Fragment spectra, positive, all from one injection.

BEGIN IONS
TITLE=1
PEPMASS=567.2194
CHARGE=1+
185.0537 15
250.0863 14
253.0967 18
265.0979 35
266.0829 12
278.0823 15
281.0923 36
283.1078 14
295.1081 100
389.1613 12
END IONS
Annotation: Tentative composition C27H31N6O8+. RT 215 s.
Peak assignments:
- 185.0537 = C5H7N5O3+•
- 250.0863 = C16H12NO2+
- 253.0967 = C15H13N2O2+
- 266.0829 = C19H10N2+•
- 281.0923 = C16H13N2O3+
- 283.1078 = C16H15N2O3+
- 295.1081 = C17H15N2O3+

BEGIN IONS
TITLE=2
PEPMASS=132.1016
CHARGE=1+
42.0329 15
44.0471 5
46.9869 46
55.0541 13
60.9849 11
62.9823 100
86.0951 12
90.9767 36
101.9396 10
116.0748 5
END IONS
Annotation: Ion formula C6H14NO2+; adduct and structure open. A better scan would help confirm this. Some main peaks are unassigned, so the spectrum may be mixed. RT 213 s.

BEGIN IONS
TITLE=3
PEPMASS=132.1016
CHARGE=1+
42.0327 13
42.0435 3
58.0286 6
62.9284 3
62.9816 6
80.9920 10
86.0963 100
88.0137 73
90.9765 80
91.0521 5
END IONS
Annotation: Ion C6H14NO2+, likely [M+H]+ of C6H13NO2; structure open. Some main peaks are unassigned, so the spectrum may be mixed. RT 213 s.

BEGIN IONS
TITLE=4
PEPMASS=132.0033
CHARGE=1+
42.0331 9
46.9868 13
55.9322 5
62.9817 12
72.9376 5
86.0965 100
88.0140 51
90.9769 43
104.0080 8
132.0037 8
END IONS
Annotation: Probably not a sample metabolite as such: salt cluster ion, C3H4NO2Na2+. A better scan would help confirm this. RT 215 s.

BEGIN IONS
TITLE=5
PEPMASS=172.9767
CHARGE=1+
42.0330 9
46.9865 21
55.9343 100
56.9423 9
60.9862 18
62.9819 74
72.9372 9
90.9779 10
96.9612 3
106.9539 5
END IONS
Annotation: Reads as inorganic or metal-containing ion. RT 207 s.

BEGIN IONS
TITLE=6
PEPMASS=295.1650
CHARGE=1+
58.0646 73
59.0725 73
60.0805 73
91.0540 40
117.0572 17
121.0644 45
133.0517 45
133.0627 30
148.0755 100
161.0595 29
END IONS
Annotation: Ion formula C15H23N2O4+; adduct and structure open. A better scan would help confirm this. RT 217 s.
Peak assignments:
- 58.0646 = C3H8N+
- 60.0805 = C3H10N+
- 91.0540 = C7H7+
- 117.0572 = C8H7N+•
- 121.0644 = C8H9O+
- 133.0517 = C8H7NO+•
- 148.0755 = C9H10NO+
- 161.0595 = C10H9O2+

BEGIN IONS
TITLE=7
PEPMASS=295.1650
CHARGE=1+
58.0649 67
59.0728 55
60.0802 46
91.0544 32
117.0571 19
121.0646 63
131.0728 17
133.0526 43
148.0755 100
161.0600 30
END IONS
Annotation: Ion formula C15H23N2O4+; adduct and structure open. A better scan would help confirm this. RT 213 s.
Peak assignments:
- 58.0649 = C3H8N+
- 60.0802 = C3H10N+
- 91.0544 = C7H7+
- 117.0571 = C8H7N+•
- 121.0646 = C8H9O+
- 131.0728 = C9H9N+•
- 133.0526 = C8H7NO+•
- 148.0755 = C9H10NO+
- 161.0600 = C10H9O2+

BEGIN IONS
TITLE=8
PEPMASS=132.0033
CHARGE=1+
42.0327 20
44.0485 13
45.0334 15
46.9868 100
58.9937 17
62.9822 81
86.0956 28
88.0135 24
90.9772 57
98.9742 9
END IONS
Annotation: Reads as inorganic or metal-containing ion. RT 212 s.

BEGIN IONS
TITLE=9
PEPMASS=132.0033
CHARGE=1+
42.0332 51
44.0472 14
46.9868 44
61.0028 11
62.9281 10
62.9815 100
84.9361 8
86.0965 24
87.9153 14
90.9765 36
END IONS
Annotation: Reads as inorganic or metal-containing ion. RT 218 s.

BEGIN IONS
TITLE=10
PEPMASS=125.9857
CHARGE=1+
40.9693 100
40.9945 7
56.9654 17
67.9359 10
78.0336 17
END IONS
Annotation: Reads as inorganic or metal-containing ion. RT 212 s.

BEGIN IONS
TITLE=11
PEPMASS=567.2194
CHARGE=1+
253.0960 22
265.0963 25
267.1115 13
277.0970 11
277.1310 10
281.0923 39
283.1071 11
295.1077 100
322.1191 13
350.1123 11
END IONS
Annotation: Tentative composition C27H31N6O8+. RT 212 s.
Peak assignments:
- 253.0960 = C15H13N2O2+
- 265.0963 = C16H13N2O2+
- 267.1115 = C16H15N2O2+
- 277.0970 = C17H13N2O2+
- 281.0923 = C16H13N2O3+
- 283.1071 = C16H15N2O3+
- 295.1077 = C17H15N2O3+
- 350.1123 = C19H16N3O4+

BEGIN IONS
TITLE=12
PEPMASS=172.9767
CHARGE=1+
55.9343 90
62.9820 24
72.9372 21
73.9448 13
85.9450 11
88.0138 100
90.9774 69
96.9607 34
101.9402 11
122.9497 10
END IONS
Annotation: Reads as inorganic or metal-containing ion. RT 207 s.

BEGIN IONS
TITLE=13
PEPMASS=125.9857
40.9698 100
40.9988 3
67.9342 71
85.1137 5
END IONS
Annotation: Reads as inorganic or metal-containing ion. RT 209 s.

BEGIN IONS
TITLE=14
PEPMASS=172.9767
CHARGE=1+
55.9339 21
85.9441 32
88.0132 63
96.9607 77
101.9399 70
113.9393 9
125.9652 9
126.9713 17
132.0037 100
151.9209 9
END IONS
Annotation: Reads as inorganic or metal-containing ion. RT 210 s.

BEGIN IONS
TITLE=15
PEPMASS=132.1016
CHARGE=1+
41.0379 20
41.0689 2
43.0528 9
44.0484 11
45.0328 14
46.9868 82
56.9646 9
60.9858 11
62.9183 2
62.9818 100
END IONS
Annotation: Ion formula C6H14NO2+; adduct and structure open. May be an in-source fragment. Some main peaks are unassigned, so the spectrum may be mixed. RT 216 s.

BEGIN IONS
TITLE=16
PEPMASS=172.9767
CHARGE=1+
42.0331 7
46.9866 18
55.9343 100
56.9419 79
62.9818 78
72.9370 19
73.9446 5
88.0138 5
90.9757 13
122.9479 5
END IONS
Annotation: Reads as inorganic or metal-containing ion. RT 210 s.

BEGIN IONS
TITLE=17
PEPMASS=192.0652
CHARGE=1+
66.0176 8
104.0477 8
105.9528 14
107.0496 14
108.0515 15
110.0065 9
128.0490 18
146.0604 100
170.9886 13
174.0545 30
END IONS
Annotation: [M+H]+ of C10H9NO3; best candidate, uncertain: (2-oxo-2,3-dihydro-1H-indol-3-yl)acetic acid, O=C(O)CC1C(O)=Nc2ccccc21. A better scan would help confirm this. RT 218 s.
Peak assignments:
- 107.0496 = C7H7O+ (loss of C3H3NO2)
- 128.0490 = C9H6N+ (loss of CH2O2 + H2O)
- 146.0604 = C9H8NO+ (loss of CH2O2)
- 174.0545 = C10H8NO2+ (loss of H2O)
Candidates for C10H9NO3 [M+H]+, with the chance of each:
- 69% (2-oxo-2,3-dihydro-1H-indol-3-yl)acetic acid, O=C(O)CC1C(O)=Nc2ccccc21
- 31% something else

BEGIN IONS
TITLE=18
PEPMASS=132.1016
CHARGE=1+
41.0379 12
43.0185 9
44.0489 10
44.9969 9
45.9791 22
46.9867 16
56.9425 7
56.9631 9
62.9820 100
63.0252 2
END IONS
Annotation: Ion C6H14NO2+, likely [M+H]+ of C6H13NO2; structure open. Some main peaks are unassigned, so the spectrum may be mixed. RT 213 s.

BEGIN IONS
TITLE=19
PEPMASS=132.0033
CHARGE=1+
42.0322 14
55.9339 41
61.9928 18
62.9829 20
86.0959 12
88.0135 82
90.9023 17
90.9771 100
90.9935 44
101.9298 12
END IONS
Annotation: Probably not a sample metabolite as such: salt cluster ion, C3H4NO2Na2+. A better scan would help confirm this. RT 212 s.

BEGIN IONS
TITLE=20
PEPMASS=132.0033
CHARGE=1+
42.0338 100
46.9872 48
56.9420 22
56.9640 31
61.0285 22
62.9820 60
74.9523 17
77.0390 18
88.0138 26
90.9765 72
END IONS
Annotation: Reads as inorganic or metal-containing ion. RT 209 s.

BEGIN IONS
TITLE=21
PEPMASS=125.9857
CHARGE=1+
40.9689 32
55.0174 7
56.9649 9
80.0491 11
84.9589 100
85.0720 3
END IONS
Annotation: Reads as inorganic or metal-containing ion. RT 211 s.

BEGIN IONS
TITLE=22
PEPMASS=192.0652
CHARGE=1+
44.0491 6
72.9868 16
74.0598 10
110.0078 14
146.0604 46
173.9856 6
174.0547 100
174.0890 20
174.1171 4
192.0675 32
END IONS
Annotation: [M+H]+ of C10H9NO3, probably (2-oxo-2,3-dihydro-1H-indol-3-yl)acetic acid, O=C(O)CC1C(O)=Nc2ccccc21. A better scan would help confirm this. RT 217 s.
Peak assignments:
- 44.0491 = C2H6N+
- 146.0604 = C9H8NO+ (loss of CH2O2)
- 174.0547 = C10H8NO2+ (loss of H2O)
Candidates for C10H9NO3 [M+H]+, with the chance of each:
- 73% (2-oxo-2,3-dihydro-1H-indol-3-yl)acetic acid, O=C(O)CC1C(O)=Nc2ccccc21
- 3% 4-hydroxy-1,2-dihydroquinoline-2-carboxylic acid, O=C(O)C1C=C(O)c2ccccc2N1
- 24% something else

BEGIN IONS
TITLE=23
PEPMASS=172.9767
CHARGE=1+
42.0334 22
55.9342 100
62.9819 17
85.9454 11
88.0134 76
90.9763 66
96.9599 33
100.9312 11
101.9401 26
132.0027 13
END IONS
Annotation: Reads as inorganic or metal-containing ion. RT 210 s.

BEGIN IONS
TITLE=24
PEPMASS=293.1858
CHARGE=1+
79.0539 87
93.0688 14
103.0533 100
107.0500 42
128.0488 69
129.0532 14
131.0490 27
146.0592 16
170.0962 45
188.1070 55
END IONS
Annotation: Ion C16H25N2O3+, likely [M+H]+ of C16H24N2O3; structure open. RT 208 s.
Peak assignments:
- 79.0539 = C6H7+
- 93.0688 = C7H9+
- 103.0533 = C8H7+
- 128.0488 = C9H6N+
- 131.0490 = C9H7O+
- 146.0592 = C9H8NO+
- 188.1070 = C12H14NO+
Candidates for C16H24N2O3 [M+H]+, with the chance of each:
- 49% CC(C)NCCCC(=O)NC(Cc1ccccc1)C(=O)O
- 13% CC(C)NCCCC(=O)NCC(C(=O)O)c1ccccc1
- 38% something else

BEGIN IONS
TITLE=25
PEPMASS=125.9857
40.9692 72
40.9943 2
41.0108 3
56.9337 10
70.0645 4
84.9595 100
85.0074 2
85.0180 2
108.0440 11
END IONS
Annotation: Reads as inorganic or metal-containing ion. RT 214 s.

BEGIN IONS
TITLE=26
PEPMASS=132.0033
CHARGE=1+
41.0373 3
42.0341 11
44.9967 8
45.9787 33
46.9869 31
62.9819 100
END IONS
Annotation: Reads as inorganic or metal-containing ion. RT 215 s.

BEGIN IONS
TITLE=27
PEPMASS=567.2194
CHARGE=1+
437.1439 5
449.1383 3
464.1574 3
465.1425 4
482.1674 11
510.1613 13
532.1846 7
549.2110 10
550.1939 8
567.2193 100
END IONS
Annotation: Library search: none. Ranked ion formulas (unconfirmed): C30H32N4NaO6+ (91% of fragment height). Neutral losses: NH3 to 550.1939. RT 214 s.

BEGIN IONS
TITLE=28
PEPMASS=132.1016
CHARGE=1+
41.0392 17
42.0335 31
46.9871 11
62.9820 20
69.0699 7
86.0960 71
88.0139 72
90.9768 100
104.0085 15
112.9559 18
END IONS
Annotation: Ion formula C6H14NO2+; adduct and structure open. May be an in-source fragment. Some main peaks are unassigned, so the spectrum may be mixed. RT 216 s.

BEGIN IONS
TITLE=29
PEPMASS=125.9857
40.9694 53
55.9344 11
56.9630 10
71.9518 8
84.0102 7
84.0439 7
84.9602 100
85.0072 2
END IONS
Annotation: Reads as inorganic or metal-containing ion. RT 209 s.

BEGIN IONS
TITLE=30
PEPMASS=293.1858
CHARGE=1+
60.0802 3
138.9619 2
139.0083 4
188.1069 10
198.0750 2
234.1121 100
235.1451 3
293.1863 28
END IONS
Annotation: Ion C16H25N2O3+, likely [M]+ of C16H25N2O3; structure open. RT 208 s.
Peak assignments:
- 188.1069 = C12H14NO+
- 234.1121 = C13H16NO3+ (loss of C3H9N)
- 293.1863 = C16H25N2O3+ precursor
Candidates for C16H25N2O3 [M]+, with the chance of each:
- 22% C[N+](C)(C)CCCC(=O)NC(Cc1ccccc1)C(=O)O (in silico)
- 78% something else

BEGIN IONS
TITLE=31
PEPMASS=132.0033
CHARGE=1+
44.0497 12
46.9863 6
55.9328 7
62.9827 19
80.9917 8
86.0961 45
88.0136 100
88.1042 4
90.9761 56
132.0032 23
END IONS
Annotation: Probably not a sample metabolite as such: salt cluster ion, C3H4NO2Na2+. A better scan would help confirm this. RT 218 s.

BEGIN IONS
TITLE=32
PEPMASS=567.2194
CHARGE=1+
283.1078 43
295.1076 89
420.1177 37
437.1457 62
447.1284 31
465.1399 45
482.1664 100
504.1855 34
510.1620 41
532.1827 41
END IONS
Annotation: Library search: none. Formula: undetermined. Neutral losses: H2O + NH3 to 532.1827. RT 212 s.

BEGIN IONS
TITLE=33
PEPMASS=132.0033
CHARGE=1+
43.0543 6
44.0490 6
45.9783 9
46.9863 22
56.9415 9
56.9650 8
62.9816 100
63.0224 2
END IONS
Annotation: Reads as inorganic or metal-containing ion. RT 213 s.

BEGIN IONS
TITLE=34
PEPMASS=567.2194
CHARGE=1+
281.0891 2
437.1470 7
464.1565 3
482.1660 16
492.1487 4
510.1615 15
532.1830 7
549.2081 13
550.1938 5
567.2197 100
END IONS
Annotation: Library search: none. Ranked ion formulas (unconfirmed): C30H32N4NaO6+ (89% of fragment height). Neutral losses: NH3 to 550.1938, H2O to 549.2081, H2O + NH3 to 532.1830. RT 212 s.

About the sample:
Organism: Aspergillus section Flavi
Acquired on: Agilent Quadrupole Time-of-Flight LC/MS
Study design: Twenty-eight Aspergillus section Flavi species, one representative strain each, were grown on CYA agar and extracted to compare their secondary metabolite profiles. LC-MS/MS with molecular networking and in-house dereplication was used to map chemodiversity against taxonomy.
Preparation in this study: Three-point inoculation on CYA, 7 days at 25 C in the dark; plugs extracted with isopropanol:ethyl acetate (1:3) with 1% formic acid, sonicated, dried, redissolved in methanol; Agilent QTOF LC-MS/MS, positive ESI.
Material: agar culture plugs
Extract: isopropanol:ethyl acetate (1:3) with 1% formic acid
Medium: Czapek yeast agar (CYA)
Time: 7 days
Project: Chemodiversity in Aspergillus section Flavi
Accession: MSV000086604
